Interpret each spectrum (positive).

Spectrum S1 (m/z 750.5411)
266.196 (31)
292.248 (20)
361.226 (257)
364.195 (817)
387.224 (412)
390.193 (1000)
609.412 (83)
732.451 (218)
Best ion formula, uncertain: C43H77NO7P+. A better scan would help confirm this. Estimated probability 0.73. Eluted at 20.3 min.
Peaks:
361.226: C21H31NO4+•

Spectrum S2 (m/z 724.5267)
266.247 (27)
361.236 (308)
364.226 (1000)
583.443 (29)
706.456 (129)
Best ion formula, uncertain: C41H75NO7P+. A better scan would help confirm this. Estimated probability 0.82. Eluted at 20.3 min.

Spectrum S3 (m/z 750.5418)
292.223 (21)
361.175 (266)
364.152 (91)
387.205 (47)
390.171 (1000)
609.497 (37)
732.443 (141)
Composition C43H77NO7P+; not identified further. A better scan would help confirm this. Eluted at 20.4 min.

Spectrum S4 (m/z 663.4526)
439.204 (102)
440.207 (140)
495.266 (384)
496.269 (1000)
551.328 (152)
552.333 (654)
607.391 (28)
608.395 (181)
Likely Tris(2,4-di-tert-butylphenyl)phosphate, CC(C)(C)c1ccc(OP(=O)(Oc2ccc(C(C)(C)C)cc2C(C)(C)C)Oc2ccc(C(C)(C)C)cc2C(C)(C)C)c(C(C)(C)C)c1 (C42H63O4P, [M+H]+). Eluted at 21.2 min.

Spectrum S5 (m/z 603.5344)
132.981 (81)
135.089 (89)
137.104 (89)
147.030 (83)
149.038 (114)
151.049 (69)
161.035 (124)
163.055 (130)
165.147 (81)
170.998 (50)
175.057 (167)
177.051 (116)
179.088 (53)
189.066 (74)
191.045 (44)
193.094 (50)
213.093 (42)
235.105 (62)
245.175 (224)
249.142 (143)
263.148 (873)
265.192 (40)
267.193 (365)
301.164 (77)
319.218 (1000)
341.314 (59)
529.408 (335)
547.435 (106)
Composition C39H71O4+; not identified further. A better scan would help confirm this. Some main peaks are unassigned, so the spectrum may be mixed. Eluted at 21.2 min.

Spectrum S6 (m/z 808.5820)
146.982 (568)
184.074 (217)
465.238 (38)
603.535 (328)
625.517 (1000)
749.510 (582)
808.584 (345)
Best ion formula, uncertain: C44H84NNaO8P+. Likely class: Glycerophospholipids. Estimated probability 0.64. Eluted at 21.3 min.
Peaks:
146.982: C2H5NaO4P+
603.535: C39H71O4+
749.510: C41H75NaO8P+ (loss of C3H9N)
808.584: precursor

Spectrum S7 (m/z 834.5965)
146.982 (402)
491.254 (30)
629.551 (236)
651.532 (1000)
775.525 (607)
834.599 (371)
Best ion formula, uncertain: C46H86NNaO8P+. Estimated probability 0.59. Eluted at 21.4 min.
Peaks:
146.982: C2H5NaO4P+
629.551: C41H73O4+
775.525: C43H77NaO8P+ (loss of C3H9N)
834.599: precursor

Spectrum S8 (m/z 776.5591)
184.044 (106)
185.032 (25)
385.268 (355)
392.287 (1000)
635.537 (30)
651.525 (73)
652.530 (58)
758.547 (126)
Best ion formula, uncertain: C45H79NO7P+. Eluted at 21.5 min.

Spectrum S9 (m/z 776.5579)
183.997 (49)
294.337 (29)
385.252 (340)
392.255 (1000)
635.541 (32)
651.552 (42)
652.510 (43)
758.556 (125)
Best ion formula, uncertain: C45H79NO7P+. Eluted at 21.6 min.

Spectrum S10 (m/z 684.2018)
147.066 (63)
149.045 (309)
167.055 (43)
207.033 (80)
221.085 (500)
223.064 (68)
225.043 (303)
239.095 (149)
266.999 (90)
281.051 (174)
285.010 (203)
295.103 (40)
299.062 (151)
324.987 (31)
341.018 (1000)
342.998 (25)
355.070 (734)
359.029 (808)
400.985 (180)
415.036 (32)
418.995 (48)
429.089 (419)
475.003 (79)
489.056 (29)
By mass alone: 149.045 C5H9O5+, 147.066 C6H11O4+. Eluted at 21.6 min.

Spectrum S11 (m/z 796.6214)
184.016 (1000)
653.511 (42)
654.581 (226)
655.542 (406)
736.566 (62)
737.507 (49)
Best ion formula, uncertain: C46H87NO7P+. A better scan would help confirm this. Estimated probability 0.81. Eluted at 21.7 min.
Peaks:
184.016: C7H7NO3P+
654.581: C43H76NO3+ (loss of C3H11O4P)
655.542: C39H76O5P+ (loss of C7H11NO2)
736.566: C43H79NO6P+ (loss of C3H8O)

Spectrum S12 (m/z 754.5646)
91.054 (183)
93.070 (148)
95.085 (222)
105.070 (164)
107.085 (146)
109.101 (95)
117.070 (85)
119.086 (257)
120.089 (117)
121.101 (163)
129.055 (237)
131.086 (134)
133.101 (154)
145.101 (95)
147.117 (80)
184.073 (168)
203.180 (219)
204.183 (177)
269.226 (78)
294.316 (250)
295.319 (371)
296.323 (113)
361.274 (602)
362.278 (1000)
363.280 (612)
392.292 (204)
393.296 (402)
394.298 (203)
By mass alone: 147.117 C11H15+, 145.101 C11H13+, 133.101 C10H13+, 131.086 C10H11+, 129.055 C6H9O3+, 121.101 C9H13+, 119.086 C9H11+, 117.070 C9H9+, 109.101 C8H13+, 107.085 C8H11+, 105.070 C8H9+, 95.085 C7H11+, 93.070 C7H9+, 91.054 C7H7+. Eluted at 21.9 min.

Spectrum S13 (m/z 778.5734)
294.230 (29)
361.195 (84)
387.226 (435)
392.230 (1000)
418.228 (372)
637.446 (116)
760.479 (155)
Composition C45H81NO7P+; not identified further. A better scan would help confirm this. Eluted at 21.9 min.

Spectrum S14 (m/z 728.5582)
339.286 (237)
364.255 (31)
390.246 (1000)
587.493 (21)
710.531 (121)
Best ion formula, uncertain: C41H79NO7P+. A better scan would help confirm this. Estimated probability 0.70. Eluted at 21.9 min.

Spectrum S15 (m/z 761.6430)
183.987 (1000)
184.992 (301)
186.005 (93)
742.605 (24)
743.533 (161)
Best ion formula, uncertain: C43H88N2O6P+. What was isolated is the M+2 isotope of that ion. Eluted at 22.1 min.

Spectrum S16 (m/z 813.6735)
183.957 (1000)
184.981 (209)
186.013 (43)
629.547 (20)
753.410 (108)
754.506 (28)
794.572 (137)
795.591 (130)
Best ion formula, uncertain: C47H92N2O6P+. What was isolated is the M+2 isotope of that ion. Eluted at 22.2 min.

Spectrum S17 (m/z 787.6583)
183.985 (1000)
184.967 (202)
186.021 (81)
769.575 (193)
Best ion formula, uncertain: C45H90N2O6P+. What was isolated is the M+2 isotope of that ion. Eluted at 22.3 min.

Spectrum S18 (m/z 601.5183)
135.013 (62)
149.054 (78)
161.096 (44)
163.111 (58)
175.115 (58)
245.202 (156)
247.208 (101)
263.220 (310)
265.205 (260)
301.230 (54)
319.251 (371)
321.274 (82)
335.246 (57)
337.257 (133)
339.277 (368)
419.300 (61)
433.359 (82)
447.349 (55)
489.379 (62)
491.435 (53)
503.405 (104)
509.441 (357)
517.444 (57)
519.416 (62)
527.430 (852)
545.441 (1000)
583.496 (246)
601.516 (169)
Best ion formula, uncertain: C39H69O4+. A better scan would help confirm this. Some main peaks are unassigned, so the spectrum may be mixed. Eluted at 22.4 min.

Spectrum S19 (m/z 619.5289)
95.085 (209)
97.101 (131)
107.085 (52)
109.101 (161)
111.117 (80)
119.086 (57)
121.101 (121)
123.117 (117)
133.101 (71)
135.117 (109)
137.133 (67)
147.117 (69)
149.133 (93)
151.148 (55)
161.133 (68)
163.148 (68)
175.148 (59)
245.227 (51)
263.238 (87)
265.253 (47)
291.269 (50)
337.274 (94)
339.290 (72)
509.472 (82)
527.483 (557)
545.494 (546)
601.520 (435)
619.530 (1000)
Ion C39H71O5+, likely [M+H]+ of C39H70O5; structure open. Estimated probability 0.85. Eluted at 22.5 min.
Peaks:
95.085: C7H11+
97.101: C7H13+
107.085: C8H11+
109.101: C8H13+
111.117: C8H15+
119.086: C9H11+
121.101: C9H13+
123.117: C9H15+
133.101: C10H13+
135.117: C10H15+
137.133: C10H17+
147.117: C11H15+
149.133: C11H17+
151.148: C11H19+
161.133: C12H17+
163.148: C12H19+
175.148: C13H19+
245.227: C18H29+
263.238: C18H31O+
265.253: C18H33O+
291.269: C20H35O+
337.274: C21H37O3+
339.290: C21H39O3+
509.472: C36H61O+ (loss of C3H10O4)
527.483: C36H63O2+ (loss of C3H8O3)
545.494: C36H65O3+ (loss of C3H6O2)
601.520: C39H69O4+ (loss of H2O)
619.530: precursor

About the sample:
Organism or sample type: Homo sapiens
Instrument: LTQ Velos ETD
Study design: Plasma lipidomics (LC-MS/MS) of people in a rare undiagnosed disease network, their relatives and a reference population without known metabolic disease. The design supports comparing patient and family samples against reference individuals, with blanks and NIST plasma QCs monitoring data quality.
This injection: material: blood plasma; clinical group: undiagnosed disease network participant (proband or relative); method: LC-MS/MS lipidomics positive mode
Title: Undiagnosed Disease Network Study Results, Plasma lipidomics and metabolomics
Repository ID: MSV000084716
